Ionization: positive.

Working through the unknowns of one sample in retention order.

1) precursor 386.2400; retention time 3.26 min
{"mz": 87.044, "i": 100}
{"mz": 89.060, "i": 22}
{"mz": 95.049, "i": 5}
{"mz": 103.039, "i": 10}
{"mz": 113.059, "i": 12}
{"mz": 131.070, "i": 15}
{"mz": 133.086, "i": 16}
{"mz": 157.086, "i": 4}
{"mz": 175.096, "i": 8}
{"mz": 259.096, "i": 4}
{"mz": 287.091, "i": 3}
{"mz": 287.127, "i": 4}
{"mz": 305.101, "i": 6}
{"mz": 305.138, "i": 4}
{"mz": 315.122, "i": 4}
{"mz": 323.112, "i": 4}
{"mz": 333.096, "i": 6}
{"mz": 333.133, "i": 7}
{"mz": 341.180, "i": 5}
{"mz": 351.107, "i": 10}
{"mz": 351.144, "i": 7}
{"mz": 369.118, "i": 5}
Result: Small ions: 131.070 C6H11O3+, 113.059 C6H9O2+, 103.039 C4H7O3+, 89.060 C4H9O2+, 87.044 C4H7O2+.

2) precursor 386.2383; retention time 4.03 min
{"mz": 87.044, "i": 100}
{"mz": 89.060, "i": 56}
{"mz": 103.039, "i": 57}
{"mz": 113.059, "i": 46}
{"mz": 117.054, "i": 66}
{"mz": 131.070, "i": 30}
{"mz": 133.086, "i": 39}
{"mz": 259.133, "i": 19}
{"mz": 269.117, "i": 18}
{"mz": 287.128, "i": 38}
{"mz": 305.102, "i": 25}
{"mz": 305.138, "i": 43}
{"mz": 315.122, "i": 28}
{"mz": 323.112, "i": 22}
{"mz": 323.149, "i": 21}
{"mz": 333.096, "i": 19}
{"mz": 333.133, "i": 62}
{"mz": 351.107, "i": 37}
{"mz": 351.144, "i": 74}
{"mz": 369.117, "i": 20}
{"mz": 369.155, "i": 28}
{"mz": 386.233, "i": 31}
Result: Ion C16H36NO9+, likely [M+NH4]+ of C16H32O9; structure open. Some main peaks are unassigned, so the spectrum may be mixed.

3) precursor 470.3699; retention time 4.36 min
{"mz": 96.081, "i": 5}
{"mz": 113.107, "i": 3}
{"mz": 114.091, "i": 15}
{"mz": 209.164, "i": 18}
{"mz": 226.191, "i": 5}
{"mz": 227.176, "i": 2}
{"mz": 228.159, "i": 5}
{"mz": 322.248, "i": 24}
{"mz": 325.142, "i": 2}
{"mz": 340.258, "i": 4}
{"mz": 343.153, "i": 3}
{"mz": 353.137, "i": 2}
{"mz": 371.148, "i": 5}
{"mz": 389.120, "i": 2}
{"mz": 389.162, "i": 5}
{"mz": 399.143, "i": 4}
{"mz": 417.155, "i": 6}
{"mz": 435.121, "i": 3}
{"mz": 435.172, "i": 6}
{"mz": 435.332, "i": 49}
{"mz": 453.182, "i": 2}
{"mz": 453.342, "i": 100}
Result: Tentatively O=C1CCCCCNC(=O)CCCCCNC(=O)CCCCCNC(=O)CCCCCN1 (C24H44N4O4, [M+NH4]+).
Candidates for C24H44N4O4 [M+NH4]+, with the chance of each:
O=C1CCCCCNC(=O)CCCCCNC(=O)CCCCCNC(=O)CCCCCN1: 0.60
none of these: 0.40
Peak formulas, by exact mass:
96.081 C6H10N+
114.091 C6H12NO+
209.164 C12H21N2O+
226.191 C12H24N3O+
228.159 C12H22NO3+
322.248 C18H32N3O2+ (C6H16N2O2 lost)
435.332 C24H43N4O3+ (H2O + NH3 lost)
453.342 C24H45N4O4+ (NH3 lost)

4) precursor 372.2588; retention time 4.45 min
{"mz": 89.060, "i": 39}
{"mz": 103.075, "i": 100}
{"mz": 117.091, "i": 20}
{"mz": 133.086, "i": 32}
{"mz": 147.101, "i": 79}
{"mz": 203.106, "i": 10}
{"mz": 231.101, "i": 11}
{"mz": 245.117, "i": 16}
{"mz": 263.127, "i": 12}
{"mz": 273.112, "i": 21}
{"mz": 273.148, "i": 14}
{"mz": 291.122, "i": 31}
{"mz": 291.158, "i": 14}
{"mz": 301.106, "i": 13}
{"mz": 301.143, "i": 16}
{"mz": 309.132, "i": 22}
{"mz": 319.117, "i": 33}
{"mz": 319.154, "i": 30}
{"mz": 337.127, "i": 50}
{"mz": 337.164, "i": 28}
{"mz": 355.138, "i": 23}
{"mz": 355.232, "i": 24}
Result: Ion C16H38NO8+, likely [M+NH4]+ of C16H34O8; structure open.

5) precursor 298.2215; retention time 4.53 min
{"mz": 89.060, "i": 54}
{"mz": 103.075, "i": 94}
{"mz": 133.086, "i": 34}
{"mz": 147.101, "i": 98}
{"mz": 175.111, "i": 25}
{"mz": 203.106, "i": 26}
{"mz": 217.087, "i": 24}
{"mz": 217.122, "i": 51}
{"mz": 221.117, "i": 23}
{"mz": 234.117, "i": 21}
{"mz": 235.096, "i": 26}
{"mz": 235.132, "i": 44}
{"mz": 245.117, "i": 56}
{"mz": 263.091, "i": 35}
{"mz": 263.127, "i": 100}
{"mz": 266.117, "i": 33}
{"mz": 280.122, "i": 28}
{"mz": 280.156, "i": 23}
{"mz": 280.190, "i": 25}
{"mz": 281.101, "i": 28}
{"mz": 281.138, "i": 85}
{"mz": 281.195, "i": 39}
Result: Tentative composition C13H32NO6+. This scan alone may not settle the call. Some main peaks are unassigned, so the spectrum may be mixed.

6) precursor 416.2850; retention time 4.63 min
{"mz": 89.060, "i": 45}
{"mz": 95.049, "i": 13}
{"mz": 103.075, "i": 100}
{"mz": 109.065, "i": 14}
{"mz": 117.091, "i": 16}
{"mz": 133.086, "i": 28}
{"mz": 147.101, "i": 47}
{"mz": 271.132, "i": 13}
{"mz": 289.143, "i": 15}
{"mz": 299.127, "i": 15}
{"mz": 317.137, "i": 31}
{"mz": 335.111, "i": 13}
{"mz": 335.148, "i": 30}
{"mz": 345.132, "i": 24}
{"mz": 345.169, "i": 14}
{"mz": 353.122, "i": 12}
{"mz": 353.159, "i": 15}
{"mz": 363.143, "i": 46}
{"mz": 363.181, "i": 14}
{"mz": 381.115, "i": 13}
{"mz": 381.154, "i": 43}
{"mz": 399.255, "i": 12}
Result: Tentatively COCCOCCOCCOCCOCCOCCOCCOCCOC or a related isomer (C18H38O9, [M+NH4]+).

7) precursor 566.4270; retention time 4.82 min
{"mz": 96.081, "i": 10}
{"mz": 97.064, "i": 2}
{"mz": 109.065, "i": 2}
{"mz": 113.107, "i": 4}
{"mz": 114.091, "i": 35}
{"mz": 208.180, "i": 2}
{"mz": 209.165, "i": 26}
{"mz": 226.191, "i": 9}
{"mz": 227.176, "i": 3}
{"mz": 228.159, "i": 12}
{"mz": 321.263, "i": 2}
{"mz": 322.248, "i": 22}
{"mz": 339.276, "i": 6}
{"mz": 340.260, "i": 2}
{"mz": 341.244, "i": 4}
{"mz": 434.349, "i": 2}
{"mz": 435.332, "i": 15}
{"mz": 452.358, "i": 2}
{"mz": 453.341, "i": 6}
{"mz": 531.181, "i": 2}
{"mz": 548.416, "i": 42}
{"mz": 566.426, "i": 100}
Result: Tentatively O=C1CCCCCNC(=O)CCCCCNC(=O)CCCCCNC(=O)CCCCCNC(=O)CCCCCN1 (C30H55N5O5, [M+H]+).
Candidates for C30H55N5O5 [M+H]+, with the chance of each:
O=C1CCCCCNC(=O)CCCCCNC(=O)CCCCCNC(=O)CCCCCNC(=O)CCCCCN1: 0.58
none of these: 0.42
Peak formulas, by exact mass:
96.081 C6H10N+
97.064 C6H9O+
109.065 C7H9O+
113.107 C6H13N2+
114.091 C6H12NO+
208.180 C12H22N3+
209.165 C12H21N2O+
226.191 C12H24N3O+
227.176 C12H23N2O2+
228.159 C12H22NO3+
322.248 C18H32N3O2+
339.276 C18H35N4O2+
341.244 C18H33N2O4+
434.349 C24H44N5O2+ (C6H12O3 lost)
435.332 C24H43N4O3+ (C6H13NO2 lost)
452.358 C24H46N5O3+ (C6H10O2 lost)
453.341 C24H45N4O4+ (C6H11NO lost)
548.416 C30H54N5O4+ (H2O lost)
566.426 precursor

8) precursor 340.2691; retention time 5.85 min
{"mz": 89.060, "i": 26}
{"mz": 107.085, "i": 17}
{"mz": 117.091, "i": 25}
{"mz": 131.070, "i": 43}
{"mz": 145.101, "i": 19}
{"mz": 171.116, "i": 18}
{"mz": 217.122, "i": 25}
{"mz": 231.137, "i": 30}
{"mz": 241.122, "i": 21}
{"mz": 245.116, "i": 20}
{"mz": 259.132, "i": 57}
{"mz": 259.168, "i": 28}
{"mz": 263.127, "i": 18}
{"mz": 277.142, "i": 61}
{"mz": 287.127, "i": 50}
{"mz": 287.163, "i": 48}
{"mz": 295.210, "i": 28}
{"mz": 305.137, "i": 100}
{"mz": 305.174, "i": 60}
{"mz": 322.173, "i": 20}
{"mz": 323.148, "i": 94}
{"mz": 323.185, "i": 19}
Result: Losses from the precursor: C2H7N to 295.210. Small ions: 131.070 C6H11O3+, 117.091 C6H13O2+, 107.085 C8H11+, 89.060 C4H9O2+.

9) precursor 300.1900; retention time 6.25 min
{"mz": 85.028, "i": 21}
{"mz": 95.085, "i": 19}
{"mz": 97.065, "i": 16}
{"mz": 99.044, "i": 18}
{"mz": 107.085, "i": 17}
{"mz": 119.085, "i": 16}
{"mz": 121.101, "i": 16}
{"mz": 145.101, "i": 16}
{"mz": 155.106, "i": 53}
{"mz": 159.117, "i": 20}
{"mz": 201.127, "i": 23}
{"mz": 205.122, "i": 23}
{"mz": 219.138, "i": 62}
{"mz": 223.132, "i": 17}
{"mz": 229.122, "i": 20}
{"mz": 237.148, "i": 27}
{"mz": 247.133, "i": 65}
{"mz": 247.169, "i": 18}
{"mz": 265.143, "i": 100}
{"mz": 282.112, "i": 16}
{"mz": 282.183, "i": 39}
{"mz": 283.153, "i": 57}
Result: Small ions: 155.106 C9H15O2+, 119.085 C9H11+, 107.085 C8H11+, 99.044 C5H7O2+, 97.065 C6H9O+, 95.085 C7H11+, 85.028 C4H5O2+.

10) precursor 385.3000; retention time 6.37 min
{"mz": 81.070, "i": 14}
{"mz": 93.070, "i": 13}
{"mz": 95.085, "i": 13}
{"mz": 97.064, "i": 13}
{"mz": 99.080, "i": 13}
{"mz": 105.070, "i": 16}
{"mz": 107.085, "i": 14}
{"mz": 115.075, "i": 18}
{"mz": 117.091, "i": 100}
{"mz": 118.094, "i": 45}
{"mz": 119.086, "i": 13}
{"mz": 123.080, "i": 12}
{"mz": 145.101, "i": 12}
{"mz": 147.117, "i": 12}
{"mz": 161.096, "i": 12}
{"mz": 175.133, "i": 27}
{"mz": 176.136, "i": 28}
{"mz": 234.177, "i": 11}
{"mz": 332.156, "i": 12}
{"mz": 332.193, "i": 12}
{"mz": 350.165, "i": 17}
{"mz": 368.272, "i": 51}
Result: Small ions: 147.117 C11H15+, 123.080 C8H11O+, 119.086 C9H11+, 117.091 C6H13O2+, 115.075 C6H11O2+, 107.085 C8H11+, 105.070 C8H9+, 99.080 C6H11O+, 97.064 C6H9O+, 95.085 C7H11+, 93.070 C7H9+, 81.070 C6H9+.

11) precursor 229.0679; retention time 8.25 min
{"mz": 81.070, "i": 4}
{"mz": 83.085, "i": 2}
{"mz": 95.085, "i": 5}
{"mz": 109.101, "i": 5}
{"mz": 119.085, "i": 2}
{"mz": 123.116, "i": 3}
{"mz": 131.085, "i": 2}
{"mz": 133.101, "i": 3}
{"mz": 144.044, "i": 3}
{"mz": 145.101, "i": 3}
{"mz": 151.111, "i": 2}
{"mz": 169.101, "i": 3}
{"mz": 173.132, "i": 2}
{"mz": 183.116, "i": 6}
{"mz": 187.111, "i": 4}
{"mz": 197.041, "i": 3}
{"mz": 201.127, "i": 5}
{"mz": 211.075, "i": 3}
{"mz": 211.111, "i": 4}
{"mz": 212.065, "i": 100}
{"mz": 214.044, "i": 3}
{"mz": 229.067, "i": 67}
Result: Ion C14H13OS+, likely [M+H]+ of C14H12OS; structure open.
Candidates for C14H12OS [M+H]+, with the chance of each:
2,8-dimethyldibenzothiophene 5-oxide, Cc1ccc2c(c1)-c1cc(C)ccc1S2=O: 0.16
2-methyl-9H-thioxanthene 10-oxide, Cc1ccc2c(c1)Cc1ccccc1S2=O: 0.05
2-methylsulfinyl-9H-fluorene, CS(=O)c1ccc2c(c1)Cc1ccccc1-2: 0.03
3,7-dimethyldibenzothiophene 5-oxide, Cc1ccc2c(c1)S(=O)c1cc(C)ccc1-2: 0.03
none of these: 0.73
Peak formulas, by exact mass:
81.070 C6H9+ (C8H4OS lost)
212.065 C14H12S+•
229.067 precursor

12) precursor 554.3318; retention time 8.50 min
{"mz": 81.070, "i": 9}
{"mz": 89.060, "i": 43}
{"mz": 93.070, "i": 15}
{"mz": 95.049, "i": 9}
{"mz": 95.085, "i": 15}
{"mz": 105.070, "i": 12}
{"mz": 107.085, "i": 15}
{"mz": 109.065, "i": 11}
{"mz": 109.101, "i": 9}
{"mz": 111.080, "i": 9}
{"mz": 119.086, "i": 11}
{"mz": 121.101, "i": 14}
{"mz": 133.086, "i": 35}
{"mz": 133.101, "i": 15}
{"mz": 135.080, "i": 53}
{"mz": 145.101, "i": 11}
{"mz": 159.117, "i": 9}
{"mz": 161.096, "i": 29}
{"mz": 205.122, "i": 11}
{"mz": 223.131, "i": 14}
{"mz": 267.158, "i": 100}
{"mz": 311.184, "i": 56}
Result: Ranked ion formulas (unconfirmed): C29H48NO9+ (96% of fragment height). Assuming C29H48NO9+: main product ions: 311.184 C17H27O5+, 267.158 C15H23O4+, 223.131 C13H19O3+, 205.122 C13H17O2+, 161.096 C11H13O+, 135.080 C9H11O+, 119.086 C9H11+, 111.080 C7H11O+, 109.101 C8H13+, 109.065 C7H9O+, 107.085 C8H11+, 105.070 C8H9+, 95.085 C7H11+, 95.049 C6H7O+, 93.070 C7H9+, 89.060 C4H9O2+, 81.070 C6H9+.

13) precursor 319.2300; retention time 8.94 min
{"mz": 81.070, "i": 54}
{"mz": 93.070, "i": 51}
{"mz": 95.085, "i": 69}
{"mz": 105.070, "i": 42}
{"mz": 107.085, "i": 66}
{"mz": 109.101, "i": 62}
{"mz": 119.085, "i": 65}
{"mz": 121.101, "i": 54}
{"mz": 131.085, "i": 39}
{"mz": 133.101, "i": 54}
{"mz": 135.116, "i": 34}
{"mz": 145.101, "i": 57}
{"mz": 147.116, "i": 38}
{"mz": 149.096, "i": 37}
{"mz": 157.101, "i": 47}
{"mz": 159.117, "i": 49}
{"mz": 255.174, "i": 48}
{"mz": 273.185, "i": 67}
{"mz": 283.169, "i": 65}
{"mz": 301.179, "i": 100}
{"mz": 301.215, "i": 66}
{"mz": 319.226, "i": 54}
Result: Small ions: 119.085 C9H11+, 109.101 C8H13+, 107.085 C8H11+, 105.070 C8H9+, 95.085 C7H11+, 93.070 C7H9+, 81.070 C6H9+.

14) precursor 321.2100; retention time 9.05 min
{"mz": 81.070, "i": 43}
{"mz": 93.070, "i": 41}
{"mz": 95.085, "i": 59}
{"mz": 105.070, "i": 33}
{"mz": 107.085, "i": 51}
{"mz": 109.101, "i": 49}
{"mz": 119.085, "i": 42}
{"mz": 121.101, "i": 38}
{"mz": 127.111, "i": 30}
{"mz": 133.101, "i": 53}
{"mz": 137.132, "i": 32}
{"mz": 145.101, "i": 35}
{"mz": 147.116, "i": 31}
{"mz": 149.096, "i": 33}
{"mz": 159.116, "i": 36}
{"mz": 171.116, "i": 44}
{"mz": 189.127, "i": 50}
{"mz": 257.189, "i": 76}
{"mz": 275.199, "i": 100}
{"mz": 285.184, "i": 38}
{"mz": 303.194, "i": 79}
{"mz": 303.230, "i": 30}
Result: Small ions: 171.116 C13H15+, 147.116 C11H15+, 137.132 C10H17+, 127.111 C8H15O+, 119.085 C9H11+, 109.101 C8H13+, 107.085 C8H11+, 105.070 C8H9+, 95.085 C7H11+, 93.070 C7H9+, 81.070 C6H9+.

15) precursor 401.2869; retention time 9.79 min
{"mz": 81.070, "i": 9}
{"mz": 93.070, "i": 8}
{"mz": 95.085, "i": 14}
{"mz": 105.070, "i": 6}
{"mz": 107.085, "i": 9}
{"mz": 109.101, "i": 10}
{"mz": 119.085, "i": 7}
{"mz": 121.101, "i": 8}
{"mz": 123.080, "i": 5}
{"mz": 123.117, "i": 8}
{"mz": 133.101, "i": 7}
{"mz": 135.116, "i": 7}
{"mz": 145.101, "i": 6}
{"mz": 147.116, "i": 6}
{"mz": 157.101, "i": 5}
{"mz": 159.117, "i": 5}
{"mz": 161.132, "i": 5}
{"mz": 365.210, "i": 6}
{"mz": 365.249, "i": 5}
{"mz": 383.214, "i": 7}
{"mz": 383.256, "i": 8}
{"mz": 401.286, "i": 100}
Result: Small ions: 161.132 C12H17+, 157.101 C12H13+, 147.116 C11H15+, 135.116 C10H15+, 123.117 C9H15+, 123.080 C8H11O+, 119.085 C9H11+, 109.101 C8H13+, 107.085 C8H11+, 105.070 C8H9+, 95.085 C7H11+, 93.070 C7H9+, 81.070 C6H9+.

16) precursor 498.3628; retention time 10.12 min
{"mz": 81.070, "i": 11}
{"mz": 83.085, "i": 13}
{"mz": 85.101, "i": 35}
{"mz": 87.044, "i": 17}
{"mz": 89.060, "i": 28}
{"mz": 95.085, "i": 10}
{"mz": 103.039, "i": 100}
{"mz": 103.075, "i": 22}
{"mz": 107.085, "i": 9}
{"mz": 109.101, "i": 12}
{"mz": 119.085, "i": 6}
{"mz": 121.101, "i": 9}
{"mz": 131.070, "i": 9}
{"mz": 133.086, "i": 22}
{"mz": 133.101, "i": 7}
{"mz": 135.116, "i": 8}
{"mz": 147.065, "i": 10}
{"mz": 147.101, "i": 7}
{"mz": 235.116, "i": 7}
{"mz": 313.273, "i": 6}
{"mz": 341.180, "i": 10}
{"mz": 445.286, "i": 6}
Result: Tentatively CCCCCCCCCCOCCOCCOCCOCCOCCOCCOCC(=O)O or a related isomer (C24H48O9, [M+NH4]+).
Candidates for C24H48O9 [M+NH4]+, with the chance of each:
CCCCCCCCCCOCCOCCOCCOCCOCCOCCOCC(=O)O: 0.60
none of these: 0.40
Peak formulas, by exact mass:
81.070 C6H9+
83.085 C6H11+
85.101 C6H13+
87.044 C4H7O2+
89.060 C4H9O2+
95.085 C7H11+
103.039 C4H7O3+
103.075 C5H11O2+
107.085 C8H11+
109.101 C8H13+
119.085 C9H11+
131.070 C6H11O3+
135.116 C10H15+
147.065 C6H11O4+
147.101 C7H15O3+
235.116 C10H19O6+
341.180 C14H29O9+ (C10H23N lost)

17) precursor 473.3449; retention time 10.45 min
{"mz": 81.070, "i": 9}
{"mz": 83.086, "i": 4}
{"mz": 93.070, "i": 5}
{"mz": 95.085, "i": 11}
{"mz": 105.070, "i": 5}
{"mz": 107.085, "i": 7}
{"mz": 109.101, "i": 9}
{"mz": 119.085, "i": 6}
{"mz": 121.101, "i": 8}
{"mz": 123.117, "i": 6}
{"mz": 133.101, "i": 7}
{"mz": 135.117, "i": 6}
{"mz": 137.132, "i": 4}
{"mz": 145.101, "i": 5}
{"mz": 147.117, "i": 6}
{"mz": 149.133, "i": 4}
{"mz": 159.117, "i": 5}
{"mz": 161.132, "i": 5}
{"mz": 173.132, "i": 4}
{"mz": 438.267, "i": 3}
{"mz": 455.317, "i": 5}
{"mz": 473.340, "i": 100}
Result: Small ions: 173.132 C13H17+, 161.132 C12H17+, 149.133 C11H17+, 147.117 C11H15+, 137.132 C10H17+, 135.117 C10H15+, 123.117 C9H15+, 119.085 C9H11+, 109.101 C8H13+, 107.085 C8H11+, 105.070 C8H9+, 95.085 C7H11+, 93.070 C7H9+, 83.086 C6H11+, 81.070 C6H9+.

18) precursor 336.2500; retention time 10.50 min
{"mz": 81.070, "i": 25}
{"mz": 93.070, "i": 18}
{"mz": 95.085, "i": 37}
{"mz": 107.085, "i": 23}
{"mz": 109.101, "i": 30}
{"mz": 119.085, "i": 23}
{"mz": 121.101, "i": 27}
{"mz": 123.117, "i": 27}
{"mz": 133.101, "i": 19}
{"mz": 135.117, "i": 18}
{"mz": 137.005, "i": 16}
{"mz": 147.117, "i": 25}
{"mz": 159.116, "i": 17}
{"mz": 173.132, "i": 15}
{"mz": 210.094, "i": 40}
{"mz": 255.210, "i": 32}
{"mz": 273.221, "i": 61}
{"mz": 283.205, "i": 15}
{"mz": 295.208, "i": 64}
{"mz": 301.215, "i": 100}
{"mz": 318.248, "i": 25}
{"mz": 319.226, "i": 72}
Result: Small ions: 135.117 C10H15+, 123.117 C9H15+, 119.085 C9H11+, 109.101 C8H13+, 107.085 C8H11+, 95.085 C7H11+, 93.070 C7H9+, 81.070 C6H9+.

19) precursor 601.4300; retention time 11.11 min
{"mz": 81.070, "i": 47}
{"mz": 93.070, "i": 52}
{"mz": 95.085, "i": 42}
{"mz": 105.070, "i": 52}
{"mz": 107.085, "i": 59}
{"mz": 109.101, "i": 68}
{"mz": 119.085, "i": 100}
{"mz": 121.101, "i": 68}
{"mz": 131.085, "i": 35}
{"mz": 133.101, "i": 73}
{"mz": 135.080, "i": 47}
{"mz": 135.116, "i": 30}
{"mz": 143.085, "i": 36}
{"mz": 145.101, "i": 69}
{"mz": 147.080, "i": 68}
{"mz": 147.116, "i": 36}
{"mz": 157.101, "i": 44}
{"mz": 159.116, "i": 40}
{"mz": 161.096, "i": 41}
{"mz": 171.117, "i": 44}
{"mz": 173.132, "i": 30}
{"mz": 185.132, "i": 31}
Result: Ranked ion formulas (unconfirmed): C33H61O9+ (100% of fragment height). If right, neutral C33H60O9, [M+H]+. Assuming C33H61O9+: fragments: 185.132 C14H17+, 173.132 C13H17+, 171.117 C13H15+, 161.096 C11H13O+, 157.101 C12H13+, 147.116 C11H15+, 147.080 C10H11O+, 143.085 C11H11+, 135.116 C10H15+, 135.080 C9H11O+, 131.085 C10H11+, 119.085 C9H11+, 109.101 C8H13+, 107.085 C8H11+, 105.070 C8H9+, 95.085 C7H11+, 93.070 C7H9+, 81.070 C6H9+.

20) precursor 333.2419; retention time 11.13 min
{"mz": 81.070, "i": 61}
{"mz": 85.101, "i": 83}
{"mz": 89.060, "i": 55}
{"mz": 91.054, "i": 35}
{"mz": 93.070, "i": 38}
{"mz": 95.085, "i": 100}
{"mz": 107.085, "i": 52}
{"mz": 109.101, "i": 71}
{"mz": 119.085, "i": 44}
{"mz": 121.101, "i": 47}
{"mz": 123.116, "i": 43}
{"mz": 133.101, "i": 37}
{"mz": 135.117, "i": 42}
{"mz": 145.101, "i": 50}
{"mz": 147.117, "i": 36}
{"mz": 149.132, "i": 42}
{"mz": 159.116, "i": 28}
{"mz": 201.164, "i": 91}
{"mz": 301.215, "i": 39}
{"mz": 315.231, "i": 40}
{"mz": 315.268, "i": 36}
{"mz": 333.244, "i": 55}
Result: Tentative composition C21H33O3+. The call may need more than this one scan.
Peak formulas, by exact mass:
81.070 C6H9+
85.101 C6H13+
91.054 C7H7+
93.070 C7H9+
95.085 C7H11+
107.085 C8H11+
109.101 C8H13+
119.085 C9H11+
123.116 C9H15+
135.117 C10H15+ (C11H18O3 lost)
147.117 C11H15+ (C10H18O3 lost)
149.132 C11H17+ (C10H16O3 lost)
201.164 C15H21+ (C6H12O3 lost)
301.215 C20H29O2+ (CH4O lost)
315.231 C21H31O2+ (H2O lost)
333.244 precursor

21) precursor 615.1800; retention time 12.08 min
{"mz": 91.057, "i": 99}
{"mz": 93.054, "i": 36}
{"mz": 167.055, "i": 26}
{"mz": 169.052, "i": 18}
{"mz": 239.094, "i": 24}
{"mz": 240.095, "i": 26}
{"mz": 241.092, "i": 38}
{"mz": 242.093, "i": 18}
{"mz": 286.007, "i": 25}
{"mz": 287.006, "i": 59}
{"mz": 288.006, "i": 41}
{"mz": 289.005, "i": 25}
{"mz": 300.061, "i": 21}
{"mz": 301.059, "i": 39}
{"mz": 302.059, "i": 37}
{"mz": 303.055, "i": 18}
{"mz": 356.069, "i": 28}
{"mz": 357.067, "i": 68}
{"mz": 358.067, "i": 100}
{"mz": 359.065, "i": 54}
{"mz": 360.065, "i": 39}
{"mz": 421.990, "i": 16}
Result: Small ions: 93.054 C3H9O3+.

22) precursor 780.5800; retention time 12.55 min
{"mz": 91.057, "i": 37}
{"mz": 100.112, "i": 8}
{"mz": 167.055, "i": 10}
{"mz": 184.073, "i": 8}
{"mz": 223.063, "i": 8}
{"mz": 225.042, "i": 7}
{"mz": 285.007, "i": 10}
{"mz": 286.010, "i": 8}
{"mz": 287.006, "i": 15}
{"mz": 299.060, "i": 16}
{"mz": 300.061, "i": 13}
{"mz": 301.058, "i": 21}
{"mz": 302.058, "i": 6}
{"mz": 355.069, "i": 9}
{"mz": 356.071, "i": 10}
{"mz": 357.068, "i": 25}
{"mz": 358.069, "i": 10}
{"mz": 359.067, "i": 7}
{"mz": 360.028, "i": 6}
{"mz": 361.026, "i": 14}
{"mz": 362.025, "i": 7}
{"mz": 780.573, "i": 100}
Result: Small ions: 100.112 C6H14N+.
